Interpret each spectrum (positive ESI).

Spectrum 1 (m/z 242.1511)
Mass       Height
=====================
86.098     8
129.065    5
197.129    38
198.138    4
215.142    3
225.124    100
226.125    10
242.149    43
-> [M+H]+ of C11H19N3O3; probably CC(C)CC1NC(=O)C(CCC(N)=O)NC1=O or a near isomer. Estimated probability 0.71. Retention time: 1.6 min.
Candidates for C11H19N3O3 [M+H]+, with the chance of each: CC(C)CC1NC(=O)C(CCC(N)=O)NC1=O, p=0.71 | other, p=0.29
Peak formulas, by exact mass: 129.065: C5H9N2O2+ (loss of C6H11NO) | 197.129: C10H17N2O2+ (loss of CH3NO) | 225.124: C11H17N2O3+ (loss of NH3) | 242.149: C11H20N3O3+ precursor

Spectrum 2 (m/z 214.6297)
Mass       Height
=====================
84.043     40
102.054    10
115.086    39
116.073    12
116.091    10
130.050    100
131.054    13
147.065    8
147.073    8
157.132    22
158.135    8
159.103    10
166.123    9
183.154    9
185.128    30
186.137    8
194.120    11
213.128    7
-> Not annotated. Retention time: 1.6 min.

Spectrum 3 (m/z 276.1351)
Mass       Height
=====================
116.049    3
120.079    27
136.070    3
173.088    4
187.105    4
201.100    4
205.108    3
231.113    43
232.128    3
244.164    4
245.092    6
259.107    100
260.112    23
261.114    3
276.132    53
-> Tentatively Cyclo(S-Phe-S-Gln), NC(=O)CCC1NC(=O)C(Cc2ccccc2)NC1=O or a related isomer (C14H17N3O3, [M+H]+). Estimated probability 0.61. Retention time: 1.6 min.
Candidates for C14H17N3O3 [M+H]+, with the chance of each: Cyclo(S-Phe-S-Gln), NC(=O)CCC1NC(=O)C(Cc2ccccc2)NC1=O, p=0.61 | other, p=0.39
Peak formulas, by exact mass: 120.079: C8H10N+ (loss of C6H8N2O3) | 231.113: C13H15N2O2+ (loss of CH3NO) | 245.092: C13H13N2O3+ (loss of CH5N) | 259.107: C14H15N2O3+ (loss of NH3) | 276.132: C14H18N3O3+ precursor

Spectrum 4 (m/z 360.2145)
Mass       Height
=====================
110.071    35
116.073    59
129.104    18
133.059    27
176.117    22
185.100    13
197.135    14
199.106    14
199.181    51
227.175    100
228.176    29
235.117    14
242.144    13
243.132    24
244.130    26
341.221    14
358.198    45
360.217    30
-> Ion C16H30N3O6+, likely [M+H]+ of C16H29N3O6; structure open. This scan alone may not settle the call. Estimated probability 0.92. Retention time: 1.6 min.
Candidates for C16H29N3O6 [M+H]+, with the chance of each: Leu-Leu-Asp, CC(C)CC(N)C(=O)NC(CC(C)C)C(=O)NC(CC(=O)O)C(=O)O, p=0.10 | Ile-Ile-Asp, CCC(C)C(N)C(=O)NC(C(=O)NC(CC(=O)O)C(=O)O)C(C)CC, p=0.09 | Leu-Ile-Asp, CCC(C)C(NC(=O)C(N)CC(C)C)C(=O)NC(CC(=O)O)C(=O)O, p=0.09 | Ile-Leu-Asp, CCC(C)C(N)C(=O)NC(CC(C)C)C(=O)NC(CC(=O)O)C(=O)O, p=0.09 | other, p=0.63
Peak formulas, by exact mass: 110.071: C5H8N3+ | 129.104: C6H13N2O+ | 133.059: C4H9N2O3+ | 176.117: C10H14N3+ (loss of C6H16O6) | 199.106: C9H15N2O3+ (loss of C7H15NO3) | 199.181: C11H23N2O+ (loss of C5H7NO5) | 227.175: C12H23N2O2+ (loss of C4H7NO4) | 235.117: C10H19O6+ (loss of C6H11N3) | 243.132: C11H19N2O4+ (loss of C5H11NO2) | 244.130: C10H18N3O4+ (loss of C6H12O2)

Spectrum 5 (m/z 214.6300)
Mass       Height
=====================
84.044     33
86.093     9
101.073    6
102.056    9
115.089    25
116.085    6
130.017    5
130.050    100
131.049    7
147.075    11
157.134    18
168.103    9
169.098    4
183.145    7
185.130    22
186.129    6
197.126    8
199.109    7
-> Not annotated. Retention time: 1.6 min.

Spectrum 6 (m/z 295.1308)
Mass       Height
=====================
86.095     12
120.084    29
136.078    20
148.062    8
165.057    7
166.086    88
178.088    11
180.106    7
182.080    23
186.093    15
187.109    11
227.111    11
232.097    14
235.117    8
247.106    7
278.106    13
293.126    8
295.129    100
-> Tentatively Glutamylphenylalanine, NC(CCC(=O)NC(Cc1ccccc1)C(=O)O)C(=O)O (C14H18N2O5, [M+H]+). Estimated probability 0.58. Retention time: 1.6 min.
Candidates for C14H18N2O5 [M+H]+, with the chance of each: Glutamylphenylalanine, NC(CCC(=O)NC(Cc1ccccc1)C(=O)O)C(=O)O, p=0.58 | other, p=0.42
Peak formulas, by exact mass: 86.095: C5H12N+ | 148.062: C5H10NO4+ (loss of C9H9NO) | 166.086: C9H12NO2+ (loss of C5H7NO3) | 178.088: C10H12NO2+ (loss of C4H7NO3) | 182.080: C9H12NO3+ (loss of C5H7NO2) | 186.093: C12H12NO+ (loss of C2H7NO4) | 187.109: C8H15N2O3+ (loss of C6H4O2) | 232.097: C13H14NO3+ (loss of CH5NO2) | 247.106: C13H15N2O3+ (loss of CH4O2) | 295.129: C14H19N2O5+ precursor

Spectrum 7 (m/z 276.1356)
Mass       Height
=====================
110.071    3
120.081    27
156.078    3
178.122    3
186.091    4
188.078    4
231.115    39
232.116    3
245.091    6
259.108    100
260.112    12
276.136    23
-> Tentatively Cyclo(S-Phe-S-Gln), NC(=O)CCC1NC(=O)C(Cc2ccccc2)NC1=O or a related isomer (C14H17N3O3, [M+H]+). Estimated probability 0.62. Retention time: 1.7 min.
Candidates for C14H17N3O3 [M+H]+, with the chance of each: Cyclo(S-Phe-S-Gln), NC(=O)CCC1NC(=O)C(Cc2ccccc2)NC1=O, p=0.62 | other, p=0.38
Peak formulas, by exact mass: 120.081: C8H10N+ (loss of C6H8N2O3) | 186.091: C12H12NO+ (loss of C2H6N2O2) | 231.115: C13H15N2O2+ (loss of CH3NO) | 245.091: C13H13N2O3+ (loss of CH5N) | 259.108: C14H15N2O3+ (loss of NH3) | 276.136: C14H18N3O3+ precursor

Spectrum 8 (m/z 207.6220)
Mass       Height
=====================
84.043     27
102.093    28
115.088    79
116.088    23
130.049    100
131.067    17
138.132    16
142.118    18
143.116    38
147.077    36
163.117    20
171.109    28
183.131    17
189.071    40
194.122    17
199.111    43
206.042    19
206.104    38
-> Not annotated. Retention time: 1.7 min.

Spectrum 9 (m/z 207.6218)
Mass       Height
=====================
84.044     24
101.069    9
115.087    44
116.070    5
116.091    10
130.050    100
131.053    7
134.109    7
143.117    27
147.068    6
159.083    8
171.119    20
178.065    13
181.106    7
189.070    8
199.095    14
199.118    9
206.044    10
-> Not annotated. Retention time: 1.7 min.

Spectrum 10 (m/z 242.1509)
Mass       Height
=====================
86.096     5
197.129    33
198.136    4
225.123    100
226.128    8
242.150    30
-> [M+H]+ of C11H19N3O3; probably CC(C)CC1NC(=O)C(CCC(N)=O)NC1=O or a near isomer. Estimated probability 0.72. Retention time: 1.7 min.
Candidates for C11H19N3O3 [M+H]+, with the chance of each: CC(C)CC1NC(=O)C(CCC(N)=O)NC1=O, p=0.72 | other, p=0.28
Peak formulas, by exact mass: 86.096: C5H12N+ (loss of C6H8N2O3) | 197.129: C10H17N2O2+ (loss of CH3NO) | 225.123: C11H17N2O3+ (loss of NH3) | 242.150: C11H20N3O3+ precursor

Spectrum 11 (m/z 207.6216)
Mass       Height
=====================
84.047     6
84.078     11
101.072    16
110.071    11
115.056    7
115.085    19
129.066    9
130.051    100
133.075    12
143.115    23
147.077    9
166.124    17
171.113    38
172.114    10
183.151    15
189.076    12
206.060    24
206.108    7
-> No confident match or formula. Retention time: 1.8 min.

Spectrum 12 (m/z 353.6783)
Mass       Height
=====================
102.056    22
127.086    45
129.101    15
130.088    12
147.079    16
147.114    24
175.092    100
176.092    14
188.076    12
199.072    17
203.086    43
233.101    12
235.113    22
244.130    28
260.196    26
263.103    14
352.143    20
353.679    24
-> By mass alone: 102.056 C4H8NO2+. Retention time: 1.8 min.

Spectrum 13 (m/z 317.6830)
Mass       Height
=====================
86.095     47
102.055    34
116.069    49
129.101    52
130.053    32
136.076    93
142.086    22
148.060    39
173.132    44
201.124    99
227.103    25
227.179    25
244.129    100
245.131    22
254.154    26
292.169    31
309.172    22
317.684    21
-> By mass alone: 116.069 C5H10NO2+, 102.055 C4H8NO2+, 86.095 C5H12N+. Often a marker: 86.095 (leucine or isoleucine immonium); isomers are possible. Retention time: 1.8 min.

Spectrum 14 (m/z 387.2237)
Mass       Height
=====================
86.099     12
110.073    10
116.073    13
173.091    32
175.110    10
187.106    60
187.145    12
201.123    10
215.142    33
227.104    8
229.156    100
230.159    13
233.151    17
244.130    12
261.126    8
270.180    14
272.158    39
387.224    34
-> Ion C17H31N4O6+, likely [M+H]+ of C17H30N4O6; structure open. Estimated probability 0.83. Retention time: 1.8 min.
Peak formulas, by exact mass: 173.091: C7H13N2O3+ | 187.106: C8H15N2O3+ | 187.145: C9H19N2O2+ | 201.123: C9H17N2O3+ (loss of C8H14N2O3) | 215.142: C15H19O+ (loss of C2H12N4O5) | 261.126: C14H17N2O3+ (loss of C3H14N2O3) | 270.180: C13H24N3O3+ (loss of C4H7NO3) | 272.158: C12H22N3O4+ (loss of C5H9NO2) | 387.224: C17H31N4O6+ precursor

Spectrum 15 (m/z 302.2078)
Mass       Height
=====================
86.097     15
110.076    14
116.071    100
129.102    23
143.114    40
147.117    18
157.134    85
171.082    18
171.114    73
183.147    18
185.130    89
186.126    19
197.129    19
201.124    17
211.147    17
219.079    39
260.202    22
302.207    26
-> Ion C14H28N3O4+, likely [M+H]+ of C14H27N3O4; structure open. This scan alone may not settle the call. Estimated probability 0.93. Retention time: 2.1 min.
Candidates for C14H27N3O4 [M+H]+, with the chance of each: Ala-Leu-Val, CC(C)CC(NC(=O)C(C)N)C(=O)NC(C(=O)O)C(C)C, p=0.16 | Ala-Ile-Val, CCC(C)C(NC(=O)C(C)N)C(=O)NC(C(=O)O)C(C)C, p=0.08 | Ala-Val-Leu, CC(C)CC(NC(=O)C(NC(=O)C(C)N)C(C)C)C(=O)O, p=0.03 | other, p=0.73
Peak formulas, by exact mass: 86.097: C5H12N+ | 116.071: C5H10NO2+ (loss of C9H18N2O2) | 129.102: C6H13N2O+ (loss of C8H15NO3) | 147.117: C11H15+ (loss of C3H13N3O4) | 157.134: C8H17N2O+ (loss of C6H11NO3) | 171.114: C8H15N2O2+ (loss of C6H13NO2) | 183.147: C10H19N2O+ (loss of C4H9NO3) | 185.130: C9H17N2O2+ (loss of C5H11NO2) | 186.126: C13H16N+ (loss of CH12N2O4) | 197.129: C10H17N2O2+ (loss of C4H11NO2) | 201.124: C9H17N2O3+ (loss of C5H11NO) | 302.207: C14H28N3O4+ precursor

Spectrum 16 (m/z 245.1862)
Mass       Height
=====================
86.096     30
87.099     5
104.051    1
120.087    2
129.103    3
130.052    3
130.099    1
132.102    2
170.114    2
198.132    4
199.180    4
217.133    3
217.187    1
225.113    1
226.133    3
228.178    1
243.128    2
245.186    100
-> Ion C12H25N2O3+, likely [M+H]+ of C12H24N2O3; structure open. Estimated probability 0.87. Retention time: 2.1 min.
Candidates for C12H24N2O3 [M+H]+, with the chance of each: Leucylleucine, CC(C)CC(N)C(=O)NC(CC(C)C)C(=O)O, p=0.26 | 2-(2-aminohexanoylamino)-4-methylpentanoic acid, CCCCC(N)C(=O)NC(CC(C)C)C(=O)O, p=0.13 | H-Leu-Ile-OH, CCC(C)C(NC(=O)C(N)CC(C)C)C(=O)O, p=0.10 | H-Ile-Leu-OH, CCC(C)C(N)C(=O)NC(CC(C)C)C(=O)O, p=0.03 | other, p=0.48
Peak formulas, by exact mass: 86.096: C5H12N+ (loss of C7H13NO3) | 104.051: C7H6N+ (loss of C5H19NO3) | 129.103: C6H13N2O+ (loss of C6H12O2) | 132.102: C6H14NO2+ (loss of C6H11NO) | 199.180: C11H23N2O+ (loss of CH2O2) | 245.186: C12H25N2O3+ precursor

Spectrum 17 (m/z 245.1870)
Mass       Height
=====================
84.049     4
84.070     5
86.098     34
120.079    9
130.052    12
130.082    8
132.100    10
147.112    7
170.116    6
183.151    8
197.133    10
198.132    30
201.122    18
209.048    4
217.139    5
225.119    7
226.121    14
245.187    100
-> The ion is C12H25N2O3+. This scan alone may not settle the call. Retention time: 2.1 min.

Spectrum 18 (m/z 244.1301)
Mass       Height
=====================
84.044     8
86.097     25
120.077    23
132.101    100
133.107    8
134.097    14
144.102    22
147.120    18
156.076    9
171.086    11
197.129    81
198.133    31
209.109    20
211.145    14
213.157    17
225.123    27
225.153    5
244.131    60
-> The ion is C10H18N3O4+. Retention time: 2.3 min.

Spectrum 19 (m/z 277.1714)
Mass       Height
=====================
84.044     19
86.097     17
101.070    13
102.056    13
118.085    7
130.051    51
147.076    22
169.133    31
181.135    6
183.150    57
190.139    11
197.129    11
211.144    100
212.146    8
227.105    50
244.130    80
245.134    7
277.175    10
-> By mass alone: 118.085 C5H12NO2+, 102.056 C4H8NO2+, 101.070 C4H9N2O+, 86.097 C5H12N+. Often a marker: 86.097 (leucine or isoleucine immonium); isomers are possible. Retention time: 2.4 min.

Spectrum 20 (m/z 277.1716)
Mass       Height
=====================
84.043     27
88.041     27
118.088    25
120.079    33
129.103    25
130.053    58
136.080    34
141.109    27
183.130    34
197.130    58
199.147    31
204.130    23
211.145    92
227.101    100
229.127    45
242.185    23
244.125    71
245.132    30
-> By mass alone: 88.041 C3H6NO2+. Retention time: 2.4 min.

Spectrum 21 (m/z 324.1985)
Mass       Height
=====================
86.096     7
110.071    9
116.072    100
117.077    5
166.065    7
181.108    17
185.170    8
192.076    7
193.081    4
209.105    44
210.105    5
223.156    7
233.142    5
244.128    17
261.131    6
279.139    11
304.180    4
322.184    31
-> Mass differences fit C2H7N to 279.139. By mass alone: 116.072 C5H10NO2+, 86.096 C5H12N+. Tentative formulas, best first: C14H30NO7+ (78% of fragment height). Retention time: 2.8 min.

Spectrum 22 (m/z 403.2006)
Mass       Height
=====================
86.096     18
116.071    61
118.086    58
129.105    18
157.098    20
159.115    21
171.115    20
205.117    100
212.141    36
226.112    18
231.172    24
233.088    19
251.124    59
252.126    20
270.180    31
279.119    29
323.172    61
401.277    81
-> By mass alone: 118.086 C5H12NO2+, 116.071 C5H10NO2+, 86.096 C5H12N+. Often a marker: 86.096 (leucine or isoleucine immonium); isomers are possible. Retention time: 2.8 min.

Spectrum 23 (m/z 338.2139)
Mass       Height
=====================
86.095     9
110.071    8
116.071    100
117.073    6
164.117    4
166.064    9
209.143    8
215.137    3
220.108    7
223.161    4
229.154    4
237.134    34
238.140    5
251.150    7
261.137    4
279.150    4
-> Tentative formulas, best first: C15H32NO7+ (72% of fragment height). If right, neutral C15H31NO7, [M+H]+. If C15H32NO7+: peaks explained: 251.150 C11H23O6+, 237.134 C10H21O6+, 116.071 C5H10NO2+, 86.095 C5H12N+. Retention time: 3.0 min.

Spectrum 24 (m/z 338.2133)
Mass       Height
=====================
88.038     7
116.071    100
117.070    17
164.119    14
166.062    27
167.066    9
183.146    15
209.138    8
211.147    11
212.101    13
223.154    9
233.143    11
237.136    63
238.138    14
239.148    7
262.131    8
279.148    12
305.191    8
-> By mass alone: 116.071 C5H10NO2+, 88.038 C3H6NO2+. Retention time: 3.0 min.

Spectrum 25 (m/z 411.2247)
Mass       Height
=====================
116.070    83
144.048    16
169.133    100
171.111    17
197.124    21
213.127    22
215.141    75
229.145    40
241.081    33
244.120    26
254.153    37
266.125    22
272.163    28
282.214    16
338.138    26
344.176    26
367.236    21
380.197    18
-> Mass differences fit CO2 to 367.236. By mass alone: 116.070 C5H10NO2+. Retention time: 3.2 min.

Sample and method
Organism or sample type: Staphylococcus hominis
MS platform: maXis
Preparation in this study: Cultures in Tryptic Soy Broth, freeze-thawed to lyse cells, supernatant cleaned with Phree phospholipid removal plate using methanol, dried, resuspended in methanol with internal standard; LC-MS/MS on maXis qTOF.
Medium: Tryptic Soy Broth
Extract: methanol
Setting: healthy human skin isolate
Material: bacterial culture supernatant extract
Data set: Staphylococcus healthy skin isolates
